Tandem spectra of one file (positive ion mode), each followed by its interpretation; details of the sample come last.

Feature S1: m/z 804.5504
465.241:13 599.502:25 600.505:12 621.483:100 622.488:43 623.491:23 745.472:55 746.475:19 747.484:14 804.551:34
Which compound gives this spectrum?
Tentatively the lipid PC 36:4 (C44H80NO8P, [M+Na]+). Eluted at 496 s.
Fragment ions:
- 465.241 C25H38O6P+
- 804.551 C44H80NNaO8P+ precursor

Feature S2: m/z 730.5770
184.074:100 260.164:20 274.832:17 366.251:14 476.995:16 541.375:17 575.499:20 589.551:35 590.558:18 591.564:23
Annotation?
Tentative composition C41H81NO7P+. A better scan would help confirm this. Eluted at 515 s.

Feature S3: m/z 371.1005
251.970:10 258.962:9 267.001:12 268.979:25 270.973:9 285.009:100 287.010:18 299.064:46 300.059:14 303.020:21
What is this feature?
Likely siloxane background ion. Eluted at 509 s.

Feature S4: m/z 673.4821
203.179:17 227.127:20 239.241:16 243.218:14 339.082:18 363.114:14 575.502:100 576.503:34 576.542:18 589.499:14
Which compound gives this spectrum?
Likely formula C37H69O8P ([M+H]+, ion C37H70O8P+). Eluted at 536 s.

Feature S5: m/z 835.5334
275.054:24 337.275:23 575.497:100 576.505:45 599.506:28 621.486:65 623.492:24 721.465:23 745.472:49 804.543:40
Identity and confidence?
Probably PI 34:2, C43H79O13P, as [M+H]+. Eluted at 513 s.

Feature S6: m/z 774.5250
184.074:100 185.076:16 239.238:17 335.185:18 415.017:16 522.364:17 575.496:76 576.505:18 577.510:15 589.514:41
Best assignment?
Tentative composition C41H77NO10P+. Eluted at 532 s.

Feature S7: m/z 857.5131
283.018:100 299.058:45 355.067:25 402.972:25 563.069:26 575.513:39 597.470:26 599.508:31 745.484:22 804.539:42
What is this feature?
Tentatively the lipid PI 34:2 (C43H79O13P, [M+Na]+). Eluted at 534 s.

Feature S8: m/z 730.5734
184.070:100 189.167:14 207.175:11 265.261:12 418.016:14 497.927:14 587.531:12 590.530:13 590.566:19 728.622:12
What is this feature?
Tentative composition C41H81NO7P+. Eluted at 516 s.

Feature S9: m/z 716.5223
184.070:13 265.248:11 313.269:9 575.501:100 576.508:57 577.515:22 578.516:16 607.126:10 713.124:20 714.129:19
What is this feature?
The ion is C39H75NO8P+. Eluted at 491 s.

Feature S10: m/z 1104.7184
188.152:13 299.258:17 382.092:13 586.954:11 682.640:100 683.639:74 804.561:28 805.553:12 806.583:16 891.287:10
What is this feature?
[M+H]+ of C54H106NO19P; a weak lead is MIPC-D (C24), CCCCCCCCCCCCCCCCCCCCCC(O)C(O)C(=O)NC(COP(=O)(O)OC1C(O)C(O)C(O)C(O)C1OC1OC(CO)C(O)C(O)C1O)C(O)C(O)CCCCCCCCCCCCCC or something close to it. A better scan would help confirm this. Eluted at 535 s.
Chance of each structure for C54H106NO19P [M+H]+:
- MIPC-D (C24), CCCCCCCCCCCCCCCCCCCCCC(O)C(O)C(=O)NC(COP(=O)(O)OC1C(O)C(O)C(O)C(O)C1OC1OC(CO)C(O)C(O)C1O)C(O)C(O)CCCCCCCCCCCCCC 0.17
- something else 0.83
Fragment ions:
- 299.258 C18H35O3+
- 382.092 C20H16NO7+
- 804.561 C39H83NO13P+
- 805.553 C39H81O16+

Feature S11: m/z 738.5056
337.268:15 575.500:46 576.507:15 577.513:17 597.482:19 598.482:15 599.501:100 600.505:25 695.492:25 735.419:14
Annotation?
Tentatively the lipid PE 34:2 (C39H74NO8P, [M+Na]+). Another ion of the same compound would help confirm this. Eluted at 502 s.
Fragment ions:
- 599.501 C37H68NaO4+

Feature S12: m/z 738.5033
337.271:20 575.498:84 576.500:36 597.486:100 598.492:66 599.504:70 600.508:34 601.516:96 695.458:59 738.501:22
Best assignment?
Likely formula C39H74NO8P ([M+Na]+, ion C39H74NNaO8P+). Class: Glycerophospholipids. Eluted at 533 s.
Fragment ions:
- 337.271 C19H38NaO3+
- 575.498 C35H68NaO4+
- 598.492 C33H70NNaO4P+
- 601.516 C37H70NaO4+
- 695.458 C37H69NaO8P+
- 738.501 C39H74NNaO8P+ precursor

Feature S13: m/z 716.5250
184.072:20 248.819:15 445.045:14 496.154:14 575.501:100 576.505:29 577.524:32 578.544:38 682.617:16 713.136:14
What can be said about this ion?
Tentative composition C39H75NO8P+. Eluted at 485 s.

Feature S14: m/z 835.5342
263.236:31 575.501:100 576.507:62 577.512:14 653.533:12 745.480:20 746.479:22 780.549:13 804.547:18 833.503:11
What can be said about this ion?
Probably PI 34:2, C43H79O13P, as [M+H]+. Eluted at 531 s.
Fragment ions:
- 263.236 C18H31O+
- 575.501 C37H67O4+
- 653.533 C39H73O7+
- 745.480 C43H70O8P+

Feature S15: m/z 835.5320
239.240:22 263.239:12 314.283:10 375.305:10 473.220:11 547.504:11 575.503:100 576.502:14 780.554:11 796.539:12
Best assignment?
Likely formula C43H79O13P ([M+H]+, ion C43H80O13P+). Class: Glycerophospholipids. Eluted at 495 s.
Fragment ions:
- 375.305 C28H39+
- 575.503 C37H67O4+

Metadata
Instrument: maXis
Study design: Fungus garden samples from the ant Trachymyrmex septentrionalis were collected at several sites and extracted for untargeted LC-MS/MS. The data serve as a test set for the Network Annotation Propagation tool, with no experimental comparison.
Run details: run type: blank; method: C18 reversed phase, ESI, maXis Q-TOF
Study: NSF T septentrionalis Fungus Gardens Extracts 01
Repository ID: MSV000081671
